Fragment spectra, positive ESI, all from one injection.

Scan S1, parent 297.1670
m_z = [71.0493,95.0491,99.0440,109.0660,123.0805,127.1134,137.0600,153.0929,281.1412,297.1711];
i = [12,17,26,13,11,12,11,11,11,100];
No confident match or formula. Retention 126 s.

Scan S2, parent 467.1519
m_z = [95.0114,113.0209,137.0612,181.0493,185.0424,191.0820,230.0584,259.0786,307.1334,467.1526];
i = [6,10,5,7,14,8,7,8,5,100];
assignment = ["C3H4NaO2+","C3H6NaO3+","","C9H9O4+","C6H10NaO5+","","","C9H16NaO7+","","C20H28NaO11+ (precursor)"]
Ion formula probably C20H28NaO11+. Estimated probability 0.59. Retention 131 s.

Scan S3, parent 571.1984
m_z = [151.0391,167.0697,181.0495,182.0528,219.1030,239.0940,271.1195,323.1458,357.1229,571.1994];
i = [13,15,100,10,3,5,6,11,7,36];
assignment = ["C8H7O3+","C9H11O3+","C9H9O4+","","","","C13H19O6+","","","C26H35O14+ (precursor)"]
Ion formula probably C26H35O14+. Estimated probability 0.54. Retention 127 s.

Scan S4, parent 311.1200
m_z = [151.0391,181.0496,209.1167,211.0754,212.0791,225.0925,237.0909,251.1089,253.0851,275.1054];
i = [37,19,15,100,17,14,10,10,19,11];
Not annotated. Retention 119 s.

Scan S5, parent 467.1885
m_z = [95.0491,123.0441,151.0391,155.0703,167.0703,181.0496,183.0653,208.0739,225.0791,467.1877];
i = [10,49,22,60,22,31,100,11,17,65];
assignment = ["C6H7O+","C7H7O2+","C8H7O3+","C8H11O3+","C9H11O3+","C9H9O4+","C9H11O4+","","","C21H32NaO10+ (precursor)"]
Tentatively dihydrophaseic acid 4-O-glucoside, CC(C=CC1(O)C2(C)COC1(C)CC(OC1OC(CO)C(O)C(O)C1O)C2)=CC(=O)O or a related isomer (C21H32O10, [M+Na]+). Class: Prenol lipids. Another ion of the same compound would help confirm this. Estimated probability 0.66. Retention 123 s.

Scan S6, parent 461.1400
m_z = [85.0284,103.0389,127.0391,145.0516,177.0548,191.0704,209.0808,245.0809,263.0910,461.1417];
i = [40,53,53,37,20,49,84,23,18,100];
Candidate ion formulas, none certain: C18H25N2O12+ (score 0.20, explains 100%). Low-mass fragments fit 103.0389 C4H7O3+, 85.0284 C4H5O2+. Retention 129 s.

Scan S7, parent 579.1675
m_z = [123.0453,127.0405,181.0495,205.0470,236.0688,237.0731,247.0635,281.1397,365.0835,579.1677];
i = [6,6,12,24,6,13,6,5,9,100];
assignment = ["C7H7O2+","","C9H9O4+","C9H10NaO4+","","C10H14NaO5+","","C15H21O5+","C15H18NaO9+","C25H32NaO14+ (precursor)"]
Likely formula C25H32O14 ([M+Na]+, ion C25H32NaO14+). Estimated probability 0.90. Retention 123 s.
Candidates for C25H32O14 [M+Na]+, with the chance of each: COc1cc(C(O)C(O)CO)ccc1OC1OC(COC(=O)c2cc(OC)c(O)c(OC)c2)C(O)C(O)C1O (in silico), p=15%; COc1cc(C(=O)OCC2OC(Oc3c(OC)cc(C(O)CO)cc3OC)C(O)C(O)C2O)cc(OC)c1O (in silico), p=3%; something else, p=82%

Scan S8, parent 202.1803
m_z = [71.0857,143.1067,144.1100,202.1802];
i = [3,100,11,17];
assignment = ["","C8H15O2+","","C11H24NO2+ (precursor)"]
[M]+ of C11H24NO2; best candidate, uncertain: Hexanoylcholine, CCCCCC(=O)OCC[N+](C)(C)C. Class: Organonitrogen compounds. Estimated probability 0.51. Retention 125 s.
Candidates for C11H24NO2 [M]+, with the chance of each: Hexanoylcholine, CCCCCC(=O)OCC[N+](C)(C)C, p=51%; something else, p=49%

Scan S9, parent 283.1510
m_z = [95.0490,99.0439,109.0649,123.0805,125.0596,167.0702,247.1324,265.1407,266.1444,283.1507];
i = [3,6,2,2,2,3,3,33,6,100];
assignment = ["C6H7O+","C5H7O2+","C7H9O+","","C7H9O2+","","","C13H22NaO4+","","C13H24NaO5+ (precursor)"]
Likely formula C13H24O5 ([M+Na]+, ion C13H24NaO5+). Estimated probability 0.73. Retention 121 s.

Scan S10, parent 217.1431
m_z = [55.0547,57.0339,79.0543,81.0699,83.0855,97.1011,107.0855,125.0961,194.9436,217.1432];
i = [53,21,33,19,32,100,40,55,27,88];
assignment = ["C4H7+","C3H5O+","C6H7+","C6H9+","C6H11+","C7H13+","C8H11+","","","C11H21O4+ (precursor)"]
Tentatively the lipid MG 8:0;O (C11H22O5, [M+H-H2O]+). Estimated probability 0.75. Retention 132 s.

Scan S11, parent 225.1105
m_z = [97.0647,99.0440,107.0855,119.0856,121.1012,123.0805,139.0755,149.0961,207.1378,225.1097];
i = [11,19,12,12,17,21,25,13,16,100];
Low-mass fragments fit 121.1012 C9H13+, 119.0856 C9H11+, 107.0855 C8H11+. Retention 124 s.

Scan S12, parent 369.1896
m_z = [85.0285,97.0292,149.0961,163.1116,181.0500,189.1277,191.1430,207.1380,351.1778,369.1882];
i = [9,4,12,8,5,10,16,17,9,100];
Candidate ion formulas, none certain: C13H30N4O6P+ (score 0.23, explains 96%). Losses from the precursor: H2O to 351.1778, C6H10O5 to 207.1380, C6H12O6 to 189.1277. Low-mass fragments fit 97.0292 C5H5O2+, 85.0285 C4H5O2+. Retention 124 s.

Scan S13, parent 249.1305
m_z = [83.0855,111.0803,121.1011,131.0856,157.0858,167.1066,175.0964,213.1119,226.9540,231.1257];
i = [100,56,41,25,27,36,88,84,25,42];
Low-mass fragments fit 131.0856 C10H11+, 121.1011 C9H13+, 83.0855 C6H11+. Retention 128 s.

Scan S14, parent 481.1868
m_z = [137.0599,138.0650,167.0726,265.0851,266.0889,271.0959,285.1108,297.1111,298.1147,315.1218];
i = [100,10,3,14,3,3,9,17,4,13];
assignment = ["C8H9O2+","","","C17H13O3+","","","C17H17O4+","C18H17O4+","","C18H19O5+"]
Ion formula probably C27H29O8+. Estimated probability 0.86. Retention 129 s.

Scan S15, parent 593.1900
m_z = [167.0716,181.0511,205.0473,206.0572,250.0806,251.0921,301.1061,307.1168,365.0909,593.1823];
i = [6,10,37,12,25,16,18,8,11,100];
Not annotated. Retention 128 s.

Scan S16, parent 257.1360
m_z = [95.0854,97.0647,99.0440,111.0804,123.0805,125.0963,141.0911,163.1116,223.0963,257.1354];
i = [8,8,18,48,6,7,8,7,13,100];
assignment = ["C7H11+","C6H9O+","C5H7O2+","C7H11O+","","","C8H13O2+","C11H15O+","","C11H22NaO5+ (precursor)"]
Likely formula C11H22O5 ([M+Na]+, ion C11H22NaO5+). Another ion of the same compound would help confirm this. Estimated probability 0.85. Retention 130 s.

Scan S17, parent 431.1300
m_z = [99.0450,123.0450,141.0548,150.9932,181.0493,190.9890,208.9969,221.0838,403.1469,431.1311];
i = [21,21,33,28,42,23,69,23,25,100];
Low-mass fragments fit 123.0450 C7H7O2+, 99.0450 C5H7O2+. Retention 132 s.

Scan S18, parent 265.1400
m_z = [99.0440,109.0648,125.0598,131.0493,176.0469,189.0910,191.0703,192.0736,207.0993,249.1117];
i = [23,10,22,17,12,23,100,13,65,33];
No annotation. Retention 130 s.

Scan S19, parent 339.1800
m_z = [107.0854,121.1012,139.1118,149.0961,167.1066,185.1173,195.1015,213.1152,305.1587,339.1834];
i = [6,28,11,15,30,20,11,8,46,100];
Low-mass fragments fit 121.1012 C9H13+, 107.0854 C8H11+. Retention 126 s.

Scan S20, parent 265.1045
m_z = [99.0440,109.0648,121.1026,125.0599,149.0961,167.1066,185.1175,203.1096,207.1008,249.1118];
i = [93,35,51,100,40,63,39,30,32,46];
Unassigned. Retention 125 s.

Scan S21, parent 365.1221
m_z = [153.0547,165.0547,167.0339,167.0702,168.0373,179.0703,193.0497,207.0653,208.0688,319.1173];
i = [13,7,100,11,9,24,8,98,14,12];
assignment = ["C8H9O3+","C9H9O3+","C8H7O4+","C9H11O3+","","C10H11O3+","C10H9O4+","C11H11O4+","","C17H19O6+"]
Ion formula probably C18H21O8+. Estimated probability 0.63. Retention 122 s.

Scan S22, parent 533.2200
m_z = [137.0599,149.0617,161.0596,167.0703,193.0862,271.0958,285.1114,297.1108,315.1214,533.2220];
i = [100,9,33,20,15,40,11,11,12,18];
assignment = ["C8H9O2+","","C10H9O2+","C9H11O3+","C11H13O3+","","","","","C22H38NaO13+ (precursor)"]
Likely formula C22H38O13 ([M+Na]+, ion C22H38NaO13+). Another ion of the same compound would help confirm this. Estimated probability 0.86. Retention 127 s.

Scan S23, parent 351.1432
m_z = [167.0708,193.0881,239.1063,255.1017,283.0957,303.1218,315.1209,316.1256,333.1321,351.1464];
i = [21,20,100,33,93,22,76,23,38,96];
Losses from the precursor: H2O to 333.1321, 2 H2O to 315.1209. Retention 122 s.

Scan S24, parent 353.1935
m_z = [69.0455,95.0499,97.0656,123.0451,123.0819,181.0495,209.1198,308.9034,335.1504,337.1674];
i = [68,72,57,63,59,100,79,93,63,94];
Low-mass fragments fit 123.0451 C7H7O2+, 97.0656 C6H9O+, 95.0499 C6H7O+, 69.0455 C3H5N2+. Retention 125 s.

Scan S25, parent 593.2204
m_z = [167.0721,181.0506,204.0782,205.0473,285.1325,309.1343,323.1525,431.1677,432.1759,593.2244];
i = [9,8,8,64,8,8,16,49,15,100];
assignment = ["","C9H9O4+","","C9H10NaO4+","","C16H21O6+","","C21H28NaO8+","","C27H38NaO13+ (precursor)"]
Ion formula probably C27H38NaO13+. Estimated probability 0.83. Retention 123 s.

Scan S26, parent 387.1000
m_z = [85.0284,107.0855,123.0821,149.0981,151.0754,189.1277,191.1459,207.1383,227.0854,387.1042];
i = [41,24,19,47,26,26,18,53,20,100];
Low-mass fragments fit 107.0855 C8H11+, 85.0284 C4H5O2+. Retention 123 s.

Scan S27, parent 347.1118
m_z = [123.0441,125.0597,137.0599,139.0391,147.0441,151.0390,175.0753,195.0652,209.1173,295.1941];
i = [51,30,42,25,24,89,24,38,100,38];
assignment = ["C7H7O2+","C7H9O2+","C8H9O2+","C7H7O3+","C9H7O2+","C8H7O3+","C11H11O2+","C10H11O4+","",""]
Likely formula C18H18O7 ([M+H]+, ion C18H19O7+). Estimated probability 0.75. Retention 126 s.

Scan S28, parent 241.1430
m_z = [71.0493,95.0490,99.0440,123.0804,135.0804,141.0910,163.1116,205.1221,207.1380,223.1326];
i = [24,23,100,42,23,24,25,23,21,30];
assignment = ["C4H7O+","C6H7O+","C5H7O2+","","C9H11O+","C8H13O2+","C11H15O+","C13H17O2+","","C13H19O3+"]
Likely formula C13H20O4 ([M+H]+, ion C13H21O4+). Estimated probability 0.81. Retention 131 s.

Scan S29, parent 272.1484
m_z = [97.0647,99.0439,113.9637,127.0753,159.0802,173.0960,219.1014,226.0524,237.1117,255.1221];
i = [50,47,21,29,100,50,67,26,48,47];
assignment = ["C6H9O+","C5H7O2+","","C7H11O2+","C11H11O+","C12H13O+","C13H15O3+","","C13H17O4+","C13H19O5+"]
Likely formula C13H18O5 ([M+NH4]+, ion C13H22NO5+). Estimated probability 0.85. Retention 131 s.

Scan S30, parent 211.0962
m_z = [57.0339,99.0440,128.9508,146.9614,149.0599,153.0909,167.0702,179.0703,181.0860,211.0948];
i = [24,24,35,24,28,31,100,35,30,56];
assignment = ["C3H5O+","C5H7O2+","","","C9H9O2+","C9H13O2+","C9H11O3+","C10H11O3+","C10H13O3+","C11H15O4+ (precursor)"]
Likely formula C11H14O4 ([M+H]+, ion C11H15O4+). Estimated probability 0.84. Retention 129 s.

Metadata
Sample origin: Homo sapiens
Instrument: Q Exactive
Preparation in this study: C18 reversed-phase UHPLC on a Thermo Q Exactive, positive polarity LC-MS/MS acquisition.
Sample metadata: material: feces; method: C18 RP-UHPLC, positive mode, Q Exactive
Dataset: ONR HumanStudy
Accession: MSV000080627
